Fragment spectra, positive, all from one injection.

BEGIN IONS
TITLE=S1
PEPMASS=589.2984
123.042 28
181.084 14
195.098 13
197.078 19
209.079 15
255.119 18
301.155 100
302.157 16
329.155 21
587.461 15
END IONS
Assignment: Tentative composition C33H41N4O6+. This scan alone may not settle the call. Confidence 0.70. Elutes at 568 s.
Peak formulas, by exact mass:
- 329.155: C23H21O2+
- 301.155: C17H21N2O3+
- 209.079: C9H11N3O3+•
- 197.078: C8H11N3O3+•
- 195.098: C6H15N2O5+
- 181.084: C8H11N3O2+•
Structure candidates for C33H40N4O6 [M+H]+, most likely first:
- 0.16 CCC1=C(C)C(=Cc2[nH]c(Cc3[nH]c(C=C4NC(=O)C(CC)=C4C)c(C)c3CCC(=O)O)c(CCC(=O)O)c2C)NC1=O
- 0.12 CCC1=C(C)C(=Cc2[nH]c(Cc3[nH]c(C=C4NC(=O)C(C)=C4CC)c(C)c3CCC(=O)O)c(CCC(=O)O)c2C)NC1=O
- 0.04 CCC1=C(C)C(=O)N=C1Cc1[nH]c(Cc2[nH]c(CC3=NC(=O)C(C)=C3CC)c(C)c2CCC(=O)O)c(CCC(=O)O)c1C
- 0.68 none of these

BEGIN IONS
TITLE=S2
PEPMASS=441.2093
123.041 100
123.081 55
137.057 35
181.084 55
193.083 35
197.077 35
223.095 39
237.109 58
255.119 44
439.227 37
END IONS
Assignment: C20H34NaO9+; most likely C20H34O9 as [M+Na]+. No structure assigned. This scan alone may not settle the call. Confidence 0.81. Elutes at 604 s.
Peak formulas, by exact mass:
- 255.119: C11H20NaO5+
- 237.109: C11H18NaO4+
- 197.077: C8H14NaO4+
- 193.083: C9H14NaO3+
- 181.084: C8H14NaO3+
- 137.057: C6H10NaO2+

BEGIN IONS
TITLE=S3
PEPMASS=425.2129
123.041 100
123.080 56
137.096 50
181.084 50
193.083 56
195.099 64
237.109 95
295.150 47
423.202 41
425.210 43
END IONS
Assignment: C20H34NaO8+; most likely C20H34O8 as [M+Na]+. No structure assigned. This scan alone may not settle the call. Confidence 0.81. Elutes at 599 s.
Peak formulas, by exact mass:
- 425.210: C20H34NaO8+ precursor
- 295.150: C14H24NaO5+
- 237.109: C11H18NaO4+
- 195.099: C9H16NaO3+
- 193.083: C9H14NaO3+
- 181.084: C8H14NaO3+
- 137.096: C9H13O+

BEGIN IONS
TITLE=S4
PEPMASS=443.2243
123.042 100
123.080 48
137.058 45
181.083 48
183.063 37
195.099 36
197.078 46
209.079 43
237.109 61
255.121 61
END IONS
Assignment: Tentative composition C20H36NaO9+. This scan alone may not settle the call. Confidence 0.72. Elutes at 609 s.
Peak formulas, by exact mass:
- 237.109: C11H18NaO4+
- 197.078: C8H14NaO4+
- 195.099: C9H16NaO3+
- 183.063: C7H12NaO4+
- 181.083: C8H14NaO3+
- 137.058: C6H10NaO2+

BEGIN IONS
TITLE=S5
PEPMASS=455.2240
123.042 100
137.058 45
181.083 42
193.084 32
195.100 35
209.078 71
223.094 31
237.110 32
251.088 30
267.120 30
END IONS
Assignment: Tentative composition C21H36NaO9+. This scan alone may not settle the call. Confidence 0.79. Elutes at 563 s.
Peak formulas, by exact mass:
- 267.120: C12H20NaO5+
- 251.088: C11H16NaO5+
- 237.110: C11H18NaO4+
- 223.094: C10H16NaO4+
- 209.078: C9H14NaO4+
- 195.100: C9H16NaO3+
- 193.084: C9H14NaO3+
- 181.083: C8H14NaO3+
- 137.058: C6H10NaO2+

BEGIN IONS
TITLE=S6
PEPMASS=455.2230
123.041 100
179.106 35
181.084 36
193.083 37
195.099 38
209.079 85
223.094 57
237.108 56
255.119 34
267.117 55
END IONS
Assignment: Tentative composition C21H36NaO9+. This scan alone may not settle the call. Confidence 0.54. Elutes at 594 s.
Peak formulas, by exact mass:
- 255.119: C11H20NaO5+
- 237.108: C11H18NaO4+
- 223.094: C10H16NaO4+
- 195.099: C9H16NaO3+
- 193.083: C9H14NaO3+
- 181.084: C8H14NaO3+
- 179.106: C11H15O2+

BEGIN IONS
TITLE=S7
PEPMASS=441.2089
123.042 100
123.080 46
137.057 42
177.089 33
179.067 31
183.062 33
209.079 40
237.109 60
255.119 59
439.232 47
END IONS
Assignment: C20H34NaO9+; most likely C20H34O9 as [M+Na]+. No structure assigned. This scan alone may not settle the call. Confidence 0.81. Elutes at 572 s.
Peak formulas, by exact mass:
- 255.119: C11H20NaO5+
- 237.109: C11H18NaO4+
- 209.079: C9H14NaO4+
- 183.062: C7H12NaO4+
- 179.067: C8H12NaO3+
- 177.089: C9H14NaO2+
- 137.057: C6H10NaO2+

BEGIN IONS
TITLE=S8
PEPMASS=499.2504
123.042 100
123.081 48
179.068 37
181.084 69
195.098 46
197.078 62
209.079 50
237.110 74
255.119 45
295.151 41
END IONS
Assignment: Formula candidates: C23H40NaO10+ (96% of fragment height). Elutes at 610 s.

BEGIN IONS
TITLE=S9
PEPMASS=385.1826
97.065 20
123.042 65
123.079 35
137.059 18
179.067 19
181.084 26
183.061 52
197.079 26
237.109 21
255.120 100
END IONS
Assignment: Not annotated. Elutes at 617 s.

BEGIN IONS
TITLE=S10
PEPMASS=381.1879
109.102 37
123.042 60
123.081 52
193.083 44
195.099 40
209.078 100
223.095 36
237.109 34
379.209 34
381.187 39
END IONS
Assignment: C18H30NaO7+; most likely C18H30O7 as [M+Na]+. No structure assigned. This scan alone may not settle the call. Confidence 0.82. Elutes at 616 s.
Peak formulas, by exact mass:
- 381.187: C18H30NaO7+ precursor
- 237.109: C11H18NaO4+
- 209.078: C9H14NaO4+
- 195.099: C9H16NaO3+
- 193.083: C9H14NaO3+
- 109.102: C8H13+

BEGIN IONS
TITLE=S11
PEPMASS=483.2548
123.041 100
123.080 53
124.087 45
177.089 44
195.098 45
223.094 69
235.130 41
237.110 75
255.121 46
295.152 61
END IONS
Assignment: Not annotated. Elutes at 612 s.

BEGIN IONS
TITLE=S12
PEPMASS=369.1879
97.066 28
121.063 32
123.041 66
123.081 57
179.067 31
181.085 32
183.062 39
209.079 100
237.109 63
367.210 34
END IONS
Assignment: Formula candidates: C17H30NaO7+ (83% of fragment height). Small ions: 97.066 C6H9O+. Elutes at 609 s.

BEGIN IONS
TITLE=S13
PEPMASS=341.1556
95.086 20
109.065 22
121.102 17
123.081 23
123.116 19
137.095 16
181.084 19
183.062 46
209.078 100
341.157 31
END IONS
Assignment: Small ions: 121.102 C9H13+, 95.086 C7H11+. Elutes at 536 s.

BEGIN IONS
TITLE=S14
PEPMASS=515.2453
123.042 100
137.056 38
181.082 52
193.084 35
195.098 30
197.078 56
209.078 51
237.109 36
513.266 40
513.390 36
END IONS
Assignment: Tentative composition C21H35N6O9+. This spectrum alone may not be enough to confirm it. Confidence 0.74. Elutes at 560 s.
Peak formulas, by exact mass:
- 193.084: C7H9N6O+

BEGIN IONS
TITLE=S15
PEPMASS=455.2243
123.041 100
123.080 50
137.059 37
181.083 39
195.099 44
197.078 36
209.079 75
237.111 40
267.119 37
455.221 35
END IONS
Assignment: C21H36NaO9+; most likely C21H36O9 as [M+Na]+. No structure assigned. This scan alone may not settle the call. Confidence 0.74. Elutes at 624 s.
Peak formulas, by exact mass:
- 455.221: C21H36NaO9+ precursor
- 267.119: C12H20NaO5+
- 209.079: C9H14NaO4+
- 197.078: C8H14NaO4+
- 195.099: C9H16NaO3+
- 181.083: C8H14NaO3+
- 137.059: C8H9O2+

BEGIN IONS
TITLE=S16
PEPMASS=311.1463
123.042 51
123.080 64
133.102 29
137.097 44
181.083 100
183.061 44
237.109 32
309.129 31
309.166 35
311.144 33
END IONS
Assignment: Tentative composition C14H24NaO6+. Confidence 0.54. Elutes at 611 s.
Peak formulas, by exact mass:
- 311.144: C14H24NaO6+ precursor
- 237.109: C11H18NaO4+
- 183.061: C7H12NaO4+
- 181.083: C8H14NaO3+
- 137.097: C9H13O+
- 133.102: C10H13+

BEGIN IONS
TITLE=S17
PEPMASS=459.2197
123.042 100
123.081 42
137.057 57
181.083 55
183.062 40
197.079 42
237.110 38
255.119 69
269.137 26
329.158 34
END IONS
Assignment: Formula candidates: C20H36NaO10+ (96% of fragment height). Elutes at 579 s.

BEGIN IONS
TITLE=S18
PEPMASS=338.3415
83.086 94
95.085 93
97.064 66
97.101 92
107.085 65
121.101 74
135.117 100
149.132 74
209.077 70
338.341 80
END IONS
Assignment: C22H44NO+; most likely C22H43NO as [M+H]+. No structure assigned. Likely class: Fatty Acyls. Confidence 0.96. Elutes at 578 s.
Peak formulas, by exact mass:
- 338.341: C22H44NO+ precursor
- 149.132: C11H17+
- 135.117: C10H15+
- 121.101: C9H13+
- 107.085: C8H11+
- 97.101: C7H13+
- 97.064: C6H9O+
- 95.085: C7H11+
- 83.086: C6H11+

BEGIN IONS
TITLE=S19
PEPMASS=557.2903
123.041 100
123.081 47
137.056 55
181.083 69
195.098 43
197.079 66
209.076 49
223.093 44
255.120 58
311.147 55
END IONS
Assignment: Not annotated. Elutes at 600 s.

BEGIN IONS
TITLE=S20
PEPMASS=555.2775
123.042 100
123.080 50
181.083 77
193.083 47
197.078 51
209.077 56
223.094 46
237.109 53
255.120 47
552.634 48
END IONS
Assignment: Unassigned. Elutes at 562 s.

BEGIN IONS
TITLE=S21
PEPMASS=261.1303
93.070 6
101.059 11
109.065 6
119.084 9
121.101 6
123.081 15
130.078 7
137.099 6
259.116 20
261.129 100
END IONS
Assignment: Formula candidates: C10H22NaO6+ (79% of fragment height). Small ions: 121.101 C9H13+, 93.070 C7H9+. Elutes at 596 s.

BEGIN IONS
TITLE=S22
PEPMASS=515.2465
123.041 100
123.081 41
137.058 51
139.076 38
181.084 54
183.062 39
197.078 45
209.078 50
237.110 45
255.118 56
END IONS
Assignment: Tentative composition C21H35N6O9+. This spectrum alone may not be enough to confirm it. Confidence 0.67. Elutes at 623 s.
Peak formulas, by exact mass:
- 237.110: C9H13N6O2+
- 209.078: C7H9N6O2+
- 181.084: C6H9N6O+
- 139.076: C8H11O2+
- 137.058: C6H7N3O+•

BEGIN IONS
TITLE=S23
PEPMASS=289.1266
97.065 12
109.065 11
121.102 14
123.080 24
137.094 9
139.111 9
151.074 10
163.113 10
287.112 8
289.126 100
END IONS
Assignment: Small ions: 121.102 C9H13+. Elutes at 608 s.

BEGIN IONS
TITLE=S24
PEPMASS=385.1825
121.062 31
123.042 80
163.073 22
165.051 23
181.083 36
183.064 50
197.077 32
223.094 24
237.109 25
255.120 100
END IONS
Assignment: Unknown. Elutes at 584 s.

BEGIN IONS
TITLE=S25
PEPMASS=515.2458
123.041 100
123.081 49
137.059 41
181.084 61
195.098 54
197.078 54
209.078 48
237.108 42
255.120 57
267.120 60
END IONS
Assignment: Tentative composition C21H35N6O9+. This spectrum alone may not be enough to confirm it. Confidence 0.74. Elutes at 591 s.
Peak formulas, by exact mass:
- 137.059: C8H9O2+

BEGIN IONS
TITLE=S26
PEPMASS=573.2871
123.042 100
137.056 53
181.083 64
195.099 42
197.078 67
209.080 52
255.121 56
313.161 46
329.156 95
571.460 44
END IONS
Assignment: Formula candidates: C26H46NaO12+ (91% of fragment height). Elutes at 574 s.

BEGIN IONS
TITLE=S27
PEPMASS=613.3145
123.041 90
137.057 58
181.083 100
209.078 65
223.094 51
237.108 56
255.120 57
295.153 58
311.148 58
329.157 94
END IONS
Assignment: No annotation. Elutes at 615 s.

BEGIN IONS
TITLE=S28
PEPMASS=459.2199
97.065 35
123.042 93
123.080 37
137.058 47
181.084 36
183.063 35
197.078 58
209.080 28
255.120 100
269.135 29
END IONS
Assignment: Reads as magnesium adduct ion (MgC16H38N3O8Cl+). Confidence 0.57. Elutes at 611 s.

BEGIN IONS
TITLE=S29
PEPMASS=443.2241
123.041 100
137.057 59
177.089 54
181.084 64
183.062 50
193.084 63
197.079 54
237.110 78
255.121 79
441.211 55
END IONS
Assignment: Tentative composition C20H36NaO9+. This scan alone may not settle the call. Confidence 0.55. Elutes at 560 s.
Peak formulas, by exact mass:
- 255.121: C11H20NaO5+
- 237.110: C11H18NaO4+
- 197.079: C8H14NaO4+
- 183.062: C7H12NaO4+
- 181.084: C8H14NaO3+
- 177.089: C9H14NaO2+
- 137.057: C6H10NaO2+

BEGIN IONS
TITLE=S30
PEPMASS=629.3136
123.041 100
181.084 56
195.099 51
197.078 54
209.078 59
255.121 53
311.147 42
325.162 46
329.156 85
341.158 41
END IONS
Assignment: Formula candidates: C29H50NaO13+ (96% of fragment height). Elutes at 598 s.

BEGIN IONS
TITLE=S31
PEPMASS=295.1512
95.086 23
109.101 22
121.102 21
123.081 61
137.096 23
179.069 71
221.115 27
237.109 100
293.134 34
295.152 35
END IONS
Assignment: Tentative composition C12H19N6O3+. This spectrum alone may not be enough to confirm it. Confidence 0.62. Elutes at 617 s.
Peak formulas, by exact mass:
- 295.152: C12H19N6O3+ precursor
- 237.109: C9H13N6O2+
- 221.115: C9H13N6O+
- 109.101: C8H13+
- 95.086: C7H11+
Structure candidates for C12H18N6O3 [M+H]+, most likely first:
- 0.44 Puromycin aminonucleoside, CN(C)c1ncnc2c1ncn2C1OC(CO)C(N)C1O
- 0.03 CN(C)c1ncnc2c1ncn2C1OC(CO)C(O)C1N
- 0.53 none of these

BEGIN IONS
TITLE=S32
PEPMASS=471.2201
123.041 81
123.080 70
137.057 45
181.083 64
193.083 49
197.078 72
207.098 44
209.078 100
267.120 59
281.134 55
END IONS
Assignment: Formula candidates: C21H36NaO10+ (100% of fragment height). Elutes at 580 s.

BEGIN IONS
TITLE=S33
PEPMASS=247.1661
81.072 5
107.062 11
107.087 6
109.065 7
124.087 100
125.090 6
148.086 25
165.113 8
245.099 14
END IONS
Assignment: Tentative composition C12H19N6+. Confidence 0.74. Elutes at 549 s.
Peak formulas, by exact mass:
- 165.113: C8H13N4+
- 148.086: C8H10N3+
- 124.087: C6H10N3+

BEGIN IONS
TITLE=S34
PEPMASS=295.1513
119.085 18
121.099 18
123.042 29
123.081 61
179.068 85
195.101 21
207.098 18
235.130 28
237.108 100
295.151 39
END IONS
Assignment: Tentative composition C14H24NaO5+. May be an in-source fragment. Confidence 0.69. Elutes at 586 s.
Peak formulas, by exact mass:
- 295.151: C14H24NaO5+ precursor
- 237.108: C11H18NaO4+
- 235.130: C12H20NaO3+
- 207.098: C10H16NaO3+
- 195.101: C11H15O3+
- 179.068: C8H12NaO3+
- 119.085: C9H11+

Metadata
Sample origin: Homo sapiens
Instrument: maXis
Method: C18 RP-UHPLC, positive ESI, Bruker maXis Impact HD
Material: feces (swab extract)
Extract: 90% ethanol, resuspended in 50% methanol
Dataset: feeding study
Tags: human, fecal, swab wash test
MassIVE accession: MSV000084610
